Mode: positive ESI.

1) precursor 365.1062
365.1059	100	C12H22NaO11+ precursor
203.0524	31	C6H12NaO6+
347.0955	3	C12H20NaO10+
185.0424	3	C6H10NaO5+
305.0850	3	C10H18NaO9+
161.0307	3
130.0498	2
183.0511	2	C5H11O7+
143.0195	2	C2H7O7+
184.0559	2
Interpretation: Ion C12H22NaO11+, likely [M+Na]+ of C12H22O11; structure open. Observed at 15 s.

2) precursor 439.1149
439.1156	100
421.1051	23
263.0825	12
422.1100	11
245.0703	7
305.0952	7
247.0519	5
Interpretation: Precursor loses H2O to 421.1051, C6H8O6 to 263.0825. Observed at 154 s.

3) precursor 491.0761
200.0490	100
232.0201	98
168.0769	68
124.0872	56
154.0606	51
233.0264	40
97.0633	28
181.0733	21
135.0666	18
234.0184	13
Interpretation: By mass alone: 168.0769 C7H10N3O2+, 135.0666 C6H7N4+, 124.0872 C6H10N3+. Observed at 157 s.

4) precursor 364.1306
364.1305	100	C17H19FN3O5+ precursor
346.1205	33	C17H17FN3O4+
205.0379	9
347.1195	6
306.1250	6	C15H17FN3O3+
218.0533	3
169.0174	3
344.1264	3
Interpretation: Ion C17H19FN3O5+, likely [M+H]+ of C17H18FN3O5; structure open. Likely class: Quinolines and derivatives. This scan alone may not settle the call. Observed at 170 s.

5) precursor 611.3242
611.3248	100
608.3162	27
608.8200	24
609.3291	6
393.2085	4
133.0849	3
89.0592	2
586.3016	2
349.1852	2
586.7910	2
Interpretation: Best ion formula, uncertain: C33H45N4O7+. The selected precursor is its M+2 isotope peak. Observed at 227 s.

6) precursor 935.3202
583.2559	100
759.2878	64	C39H43N4O12+
584.2592	40
935.3193	33	C45H51N4O18+ precursor
760.2915	26
297.1227	9
761.2975	9
585.2560	6
741.2698	3
473.1548	3
Interpretation: Best ion formula, uncertain: C45H51N4O18+. Observed at 270 s.

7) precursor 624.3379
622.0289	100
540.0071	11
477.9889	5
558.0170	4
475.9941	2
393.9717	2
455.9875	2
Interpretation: Best ion formula, uncertain: C32H50NO11+. This spectrum alone may not be enough to confirm it. Much of the strong signal is not assigned to this ion. Observed at 337 s.

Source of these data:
Organism or sample type: Homo sapiens
Acquired on: impact
Study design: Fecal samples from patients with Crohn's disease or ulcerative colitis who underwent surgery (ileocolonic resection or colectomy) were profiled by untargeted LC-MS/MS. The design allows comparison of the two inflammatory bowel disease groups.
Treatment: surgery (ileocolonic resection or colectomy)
Material: feces
Clinical group: Crohn's disease
Study: SEED Grants - IBD Fecal
